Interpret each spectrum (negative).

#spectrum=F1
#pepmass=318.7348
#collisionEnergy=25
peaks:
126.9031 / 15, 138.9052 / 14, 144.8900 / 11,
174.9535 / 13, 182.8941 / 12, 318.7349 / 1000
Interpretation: Likely inorganic or metal-containing ion. (p = 0.80). Observed at 513 s.

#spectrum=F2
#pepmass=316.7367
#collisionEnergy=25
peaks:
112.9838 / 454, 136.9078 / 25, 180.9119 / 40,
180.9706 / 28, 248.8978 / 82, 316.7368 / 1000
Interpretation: Likely inorganic or metal-containing ion. (p = 0.80). Observed at 508 s.

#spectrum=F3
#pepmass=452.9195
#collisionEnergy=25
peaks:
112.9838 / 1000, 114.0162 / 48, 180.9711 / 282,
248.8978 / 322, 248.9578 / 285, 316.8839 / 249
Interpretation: Likely inorganic or metal-containing ion. (p = 0.80). Observed at 514 s.

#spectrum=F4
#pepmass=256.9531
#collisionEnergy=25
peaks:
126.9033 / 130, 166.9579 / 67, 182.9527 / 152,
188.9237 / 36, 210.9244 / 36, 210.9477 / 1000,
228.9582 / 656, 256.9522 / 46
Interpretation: Likely inorganic or metal-containing ion. (p = 0.80). Observed at 509 s.

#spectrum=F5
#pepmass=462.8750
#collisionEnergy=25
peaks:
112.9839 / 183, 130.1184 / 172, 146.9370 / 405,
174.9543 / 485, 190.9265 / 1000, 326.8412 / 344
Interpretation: Likely inorganic or metal-containing ion. (p = 0.80). Observed at 514 s.

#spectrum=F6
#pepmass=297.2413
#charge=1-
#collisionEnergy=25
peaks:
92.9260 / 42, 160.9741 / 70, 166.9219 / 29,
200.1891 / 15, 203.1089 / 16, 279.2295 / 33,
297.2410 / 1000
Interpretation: Ion formula probably C18H33O3-. Observed at 514 s.

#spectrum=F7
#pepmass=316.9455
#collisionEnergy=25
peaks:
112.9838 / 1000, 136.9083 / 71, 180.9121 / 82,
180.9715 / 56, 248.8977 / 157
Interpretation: Likely inorganic or metal-containing ion. (p = 0.80) The spectrum may be mixed. Observed at 516 s.

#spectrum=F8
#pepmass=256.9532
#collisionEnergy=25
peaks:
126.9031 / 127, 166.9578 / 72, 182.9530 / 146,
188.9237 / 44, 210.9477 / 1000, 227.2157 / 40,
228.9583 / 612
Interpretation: Likely inorganic or metal-containing ion. (p = 0.80). Observed at 517 s.

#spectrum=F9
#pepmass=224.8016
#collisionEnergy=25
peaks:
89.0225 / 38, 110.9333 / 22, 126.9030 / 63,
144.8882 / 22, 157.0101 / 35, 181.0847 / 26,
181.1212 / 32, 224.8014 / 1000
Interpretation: Likely inorganic or metal-containing ion. A better scan would help confirm this. (p = 0.78). Observed at 511 s.

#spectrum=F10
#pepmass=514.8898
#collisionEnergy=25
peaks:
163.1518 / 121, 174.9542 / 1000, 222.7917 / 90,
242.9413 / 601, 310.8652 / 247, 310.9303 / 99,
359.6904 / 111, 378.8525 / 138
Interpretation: Likely inorganic or metal-containing ion. (p = 0.80). Observed at 509 s.

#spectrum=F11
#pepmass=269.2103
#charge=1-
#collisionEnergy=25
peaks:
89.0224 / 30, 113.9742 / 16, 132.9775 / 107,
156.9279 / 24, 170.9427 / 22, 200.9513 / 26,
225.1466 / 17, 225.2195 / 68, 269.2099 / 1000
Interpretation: Ion formula probably C16H29O3-. A better scan would help confirm this. Observed at 515 s.

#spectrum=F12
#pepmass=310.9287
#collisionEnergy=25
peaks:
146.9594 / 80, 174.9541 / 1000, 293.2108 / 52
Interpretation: Likely inorganic or metal-containing ion. (p = 0.80). Observed at 515 s.

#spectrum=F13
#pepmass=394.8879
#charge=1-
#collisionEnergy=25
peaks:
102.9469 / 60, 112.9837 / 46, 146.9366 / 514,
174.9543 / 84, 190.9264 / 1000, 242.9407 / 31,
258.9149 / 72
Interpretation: Likely inorganic or metal-containing ion. (p = 0.80). Observed at 512 s.

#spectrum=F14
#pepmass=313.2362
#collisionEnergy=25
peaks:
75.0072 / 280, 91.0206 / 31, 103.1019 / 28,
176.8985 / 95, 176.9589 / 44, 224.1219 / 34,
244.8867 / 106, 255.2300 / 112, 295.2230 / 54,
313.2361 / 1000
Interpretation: Ion formula probably C18H33O4-. Observed at 510 s.

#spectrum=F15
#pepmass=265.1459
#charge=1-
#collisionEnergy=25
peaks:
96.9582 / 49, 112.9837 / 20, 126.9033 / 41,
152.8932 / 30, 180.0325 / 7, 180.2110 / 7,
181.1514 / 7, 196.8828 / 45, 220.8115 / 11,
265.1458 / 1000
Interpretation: Likely inorganic or metal-containing ion. (p = 0.80). Observed at 515 s.

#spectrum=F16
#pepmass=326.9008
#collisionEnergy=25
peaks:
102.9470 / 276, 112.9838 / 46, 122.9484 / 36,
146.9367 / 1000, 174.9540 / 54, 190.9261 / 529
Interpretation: Likely inorganic or metal-containing ion. (p = 0.80). Observed at 511 s.

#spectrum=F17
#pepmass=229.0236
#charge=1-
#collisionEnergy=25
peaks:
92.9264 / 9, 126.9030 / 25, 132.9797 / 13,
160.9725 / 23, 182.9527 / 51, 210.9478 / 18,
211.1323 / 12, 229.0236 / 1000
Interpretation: Likely inorganic or metal-containing ion. (p = 0.80). Observed at 513 s.

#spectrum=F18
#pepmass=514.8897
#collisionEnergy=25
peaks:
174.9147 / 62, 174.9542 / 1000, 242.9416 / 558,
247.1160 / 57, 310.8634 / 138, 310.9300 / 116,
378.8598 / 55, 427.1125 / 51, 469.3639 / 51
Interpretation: Likely inorganic or metal-containing ion. (p = 0.80). Observed at 517 s.

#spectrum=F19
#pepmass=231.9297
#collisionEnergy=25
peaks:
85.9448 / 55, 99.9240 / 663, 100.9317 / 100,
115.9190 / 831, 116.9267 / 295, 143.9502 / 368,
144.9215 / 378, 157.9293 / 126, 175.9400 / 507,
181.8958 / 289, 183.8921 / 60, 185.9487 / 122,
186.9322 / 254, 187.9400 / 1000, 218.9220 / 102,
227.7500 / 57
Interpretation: Likely inorganic or metal-containing ion. (p = 0.80). Observed at 510 s.

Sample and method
Species: Mus musculus
Acquired on: Thermo Q Exactive Plus Orbitrap
Genotype: LBP overexpression knock-in (LBP KI/KI)
Method: negative mode, reversed phase C18
Treatment: high-fat diet
Time: 16 weeks
Material: liver
Run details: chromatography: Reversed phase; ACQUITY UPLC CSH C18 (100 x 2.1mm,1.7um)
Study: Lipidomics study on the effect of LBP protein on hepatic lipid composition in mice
